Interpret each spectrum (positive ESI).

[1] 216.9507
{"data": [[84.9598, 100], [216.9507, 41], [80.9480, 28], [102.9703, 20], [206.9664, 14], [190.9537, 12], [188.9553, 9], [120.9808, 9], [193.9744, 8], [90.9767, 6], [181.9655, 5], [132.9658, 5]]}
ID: Reads as inorganic or metal-containing ion. It comes off at 0.6 min.

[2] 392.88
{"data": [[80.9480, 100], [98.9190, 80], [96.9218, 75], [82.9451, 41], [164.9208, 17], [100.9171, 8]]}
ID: Reads as inorganic or metal-containing ion. It comes off at 0.6 min.

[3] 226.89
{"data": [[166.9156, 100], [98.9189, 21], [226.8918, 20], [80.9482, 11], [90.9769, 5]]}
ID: Reads as inorganic or metal-containing ion. It comes off at 0.6 min.

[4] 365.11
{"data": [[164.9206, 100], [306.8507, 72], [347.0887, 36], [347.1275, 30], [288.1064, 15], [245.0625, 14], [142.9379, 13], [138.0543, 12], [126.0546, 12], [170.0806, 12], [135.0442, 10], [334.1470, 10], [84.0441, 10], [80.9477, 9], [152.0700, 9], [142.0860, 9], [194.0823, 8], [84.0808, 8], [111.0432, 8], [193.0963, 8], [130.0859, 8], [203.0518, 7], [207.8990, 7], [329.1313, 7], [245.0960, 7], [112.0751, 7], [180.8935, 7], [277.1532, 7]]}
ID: Low-mass fragments fit 142.0860 C7H12NO2+, 130.0859 C6H12NO2+, 126.0546 C6H8NO2+, 84.0808 C5H10N+, 84.0441 C4H6NO+. It comes off at 0.7 min.

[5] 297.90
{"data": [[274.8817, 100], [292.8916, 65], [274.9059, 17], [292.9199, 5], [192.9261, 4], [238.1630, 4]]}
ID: Reads as inorganic or metal-containing ion. It comes off at 0.7 min.

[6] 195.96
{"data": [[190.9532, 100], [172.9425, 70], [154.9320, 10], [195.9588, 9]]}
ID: Reads as inorganic or metal-containing ion. It comes off at 0.7 min.

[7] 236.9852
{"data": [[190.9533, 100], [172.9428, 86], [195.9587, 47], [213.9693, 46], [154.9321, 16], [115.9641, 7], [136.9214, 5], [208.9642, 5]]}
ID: Reads as inorganic or metal-containing ion. It comes off at 0.7 min.

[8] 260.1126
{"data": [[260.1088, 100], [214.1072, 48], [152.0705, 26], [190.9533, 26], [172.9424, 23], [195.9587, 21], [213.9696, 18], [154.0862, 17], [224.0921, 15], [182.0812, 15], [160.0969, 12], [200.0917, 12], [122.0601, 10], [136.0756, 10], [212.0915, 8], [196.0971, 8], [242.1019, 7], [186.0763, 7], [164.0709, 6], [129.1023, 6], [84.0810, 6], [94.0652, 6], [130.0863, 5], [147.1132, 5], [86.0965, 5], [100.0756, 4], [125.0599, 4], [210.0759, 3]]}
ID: Low-mass fragments fit 160.0969 C7H14NO3+, 154.0862 C8H12NO2+, 152.0705 C8H10NO2+, 136.0756 C8H10NO+, 130.0863 C6H12NO2+, 129.1023 C6H13N2O+, 125.0599 C7H9O2+, 122.0601 C7H8NO+, 100.0756 C5H10NO+, 94.0652 C6H8N+, 86.0965 C5H12N+, 84.0810 C5H10N+. Commonly read as 136.0756 (tyrosine immonium), though other structures fit. It comes off at 1.1 min.

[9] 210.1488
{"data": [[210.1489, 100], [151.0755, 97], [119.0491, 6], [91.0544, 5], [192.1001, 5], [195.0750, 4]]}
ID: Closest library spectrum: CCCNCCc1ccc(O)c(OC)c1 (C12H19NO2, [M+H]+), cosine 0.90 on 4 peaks; too weak to name it. Low-mass fragments fit 151.0755 C9H11O2+, 91.0544 C7H7+. It comes off at 1.5 min.

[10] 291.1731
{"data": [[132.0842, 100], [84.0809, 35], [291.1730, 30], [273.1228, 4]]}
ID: Low-mass fragments fit 84.0809 C5H10N+. Commonly read as 84.0809 (lysine or pipecolate immonium), though other structures fit. It comes off at 3.5 min.

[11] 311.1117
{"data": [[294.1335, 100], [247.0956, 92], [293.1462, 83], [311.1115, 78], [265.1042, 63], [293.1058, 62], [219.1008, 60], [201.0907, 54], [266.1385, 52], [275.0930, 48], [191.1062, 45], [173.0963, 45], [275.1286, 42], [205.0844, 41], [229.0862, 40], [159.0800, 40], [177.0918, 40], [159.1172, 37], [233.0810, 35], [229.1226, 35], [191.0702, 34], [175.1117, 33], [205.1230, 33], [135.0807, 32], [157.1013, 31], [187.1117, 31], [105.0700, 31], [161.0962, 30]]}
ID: Probably not a sample metabolite as such: calcium adduct ion, CaC9H23N2O7+. It comes off at 3.8 min.

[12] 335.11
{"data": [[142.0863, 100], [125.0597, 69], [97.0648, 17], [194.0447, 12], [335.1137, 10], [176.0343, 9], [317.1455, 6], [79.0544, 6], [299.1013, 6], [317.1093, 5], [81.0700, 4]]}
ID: Low-mass fragments fit 142.0863 C7H12NO2+, 125.0597 C7H9O2+, 97.0648 C6H9O+, 79.0544 C6H7+. It comes off at 4.1 min.

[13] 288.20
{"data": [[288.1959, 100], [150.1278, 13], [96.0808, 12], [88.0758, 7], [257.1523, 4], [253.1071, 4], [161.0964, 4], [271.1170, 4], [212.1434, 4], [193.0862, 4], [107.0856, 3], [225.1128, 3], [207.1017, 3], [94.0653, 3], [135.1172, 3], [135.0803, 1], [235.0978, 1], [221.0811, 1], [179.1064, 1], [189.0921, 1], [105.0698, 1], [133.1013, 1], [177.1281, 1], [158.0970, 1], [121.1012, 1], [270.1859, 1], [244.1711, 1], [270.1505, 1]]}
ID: Low-mass fragments fit 96.0808 C6H10N+, 88.0758 C4H10NO+. It comes off at 4.4 min.

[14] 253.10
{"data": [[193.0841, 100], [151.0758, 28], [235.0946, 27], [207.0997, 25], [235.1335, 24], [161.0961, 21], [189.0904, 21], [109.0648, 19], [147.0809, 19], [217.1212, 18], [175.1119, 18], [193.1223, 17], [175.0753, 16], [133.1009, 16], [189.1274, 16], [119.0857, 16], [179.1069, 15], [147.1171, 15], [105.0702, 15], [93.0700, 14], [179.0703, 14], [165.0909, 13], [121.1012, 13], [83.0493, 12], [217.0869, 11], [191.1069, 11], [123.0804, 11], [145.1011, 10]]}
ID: Low-mass fragments fit 151.0758 C9H11O2+, 147.1171 C11H15+, 133.1009 C10H13+, 123.0804 C8H11O+, 121.1012 C9H13+, 119.0857 C9H11+, 109.0648 C7H9O+, 105.0702 C8H9+, 93.0700 C7H9+, 83.0493 C5H7O+. It comes off at 5.0 min.

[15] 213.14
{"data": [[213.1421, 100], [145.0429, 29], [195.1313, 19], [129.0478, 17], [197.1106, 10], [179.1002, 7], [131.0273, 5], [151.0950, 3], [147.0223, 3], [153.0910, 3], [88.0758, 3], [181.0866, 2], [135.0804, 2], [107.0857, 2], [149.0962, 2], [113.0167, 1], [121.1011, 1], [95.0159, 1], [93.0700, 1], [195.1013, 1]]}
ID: Low-mass fragments fit 107.0857 C8H11+. It comes off at 5.8 min.

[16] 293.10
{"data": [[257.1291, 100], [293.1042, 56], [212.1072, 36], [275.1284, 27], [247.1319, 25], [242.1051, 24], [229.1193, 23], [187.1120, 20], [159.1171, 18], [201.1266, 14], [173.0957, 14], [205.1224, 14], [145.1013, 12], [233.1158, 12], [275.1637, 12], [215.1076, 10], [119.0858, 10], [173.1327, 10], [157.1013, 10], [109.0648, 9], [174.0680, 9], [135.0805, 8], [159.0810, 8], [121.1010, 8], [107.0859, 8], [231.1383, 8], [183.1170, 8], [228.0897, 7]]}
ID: Low-mass fragments fit 135.0805 C9H11O+, 121.1010 C9H13+, 119.0858 C9H11+, 109.0648 C7H9O+, 107.0859 C8H11+. It comes off at 5.9 min.

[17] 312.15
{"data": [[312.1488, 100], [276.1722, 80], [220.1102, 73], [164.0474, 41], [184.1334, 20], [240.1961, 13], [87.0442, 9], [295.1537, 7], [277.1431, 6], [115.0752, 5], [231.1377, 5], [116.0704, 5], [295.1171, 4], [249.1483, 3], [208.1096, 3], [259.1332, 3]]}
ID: Low-mass fragments fit 87.0442 C4H7O2+. It comes off at 6.0 min.

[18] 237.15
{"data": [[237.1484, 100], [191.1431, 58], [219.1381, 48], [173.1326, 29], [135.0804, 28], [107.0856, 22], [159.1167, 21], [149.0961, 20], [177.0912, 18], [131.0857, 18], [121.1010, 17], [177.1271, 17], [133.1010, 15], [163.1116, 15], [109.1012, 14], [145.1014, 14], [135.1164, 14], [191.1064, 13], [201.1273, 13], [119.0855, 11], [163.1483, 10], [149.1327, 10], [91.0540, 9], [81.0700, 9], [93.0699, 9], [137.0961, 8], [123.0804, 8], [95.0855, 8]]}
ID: Low-mass fragments fit 173.1326 C13H17+, 163.1483 C12H19+, 163.1116 C11H15O+, 159.1167 C12H15+, 149.1327 C11H17+, 149.0961 C10H13O+, 137.0961 C9H13O+, 135.1164 C10H15+, 135.0804 C9H11O+, 133.1010 C10H13+, 131.0857 C10H11+, 123.0804 C8H11O+, 121.1010 C9H13+, 119.0855 C9H11+, 109.1012 C8H13+, 107.0856 C8H11+, 95.0855 C7H11+, 93.0699 C7H9+, 91.0540 C7H7+, 81.0700 C6H9+. Commonly read as 91.0540 (benzyl or tropylium), though other structures fit. It comes off at 7.4 min.

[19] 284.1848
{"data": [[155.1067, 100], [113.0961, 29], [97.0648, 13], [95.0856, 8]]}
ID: Low-mass fragments fit 155.1067 C9H15O2+, 113.0961 C7H13O+, 97.0648 C6H9O+, 95.0856 C7H11+. It comes off at 7.5 min.

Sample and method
Source given for the study: environmental samples
MS platform: Q Exactive
Study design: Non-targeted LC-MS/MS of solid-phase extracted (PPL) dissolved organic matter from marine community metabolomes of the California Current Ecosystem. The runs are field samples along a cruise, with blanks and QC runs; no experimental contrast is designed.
Sample metadata: method: C18 reverse phase, positive ESI, Q Exactive; latitude and longitude as deposited: 34.85 N, 121.60 W; extract: PPL solid-phase extraction, methanol elution; material: seawater dissolved organic matter
Dataset: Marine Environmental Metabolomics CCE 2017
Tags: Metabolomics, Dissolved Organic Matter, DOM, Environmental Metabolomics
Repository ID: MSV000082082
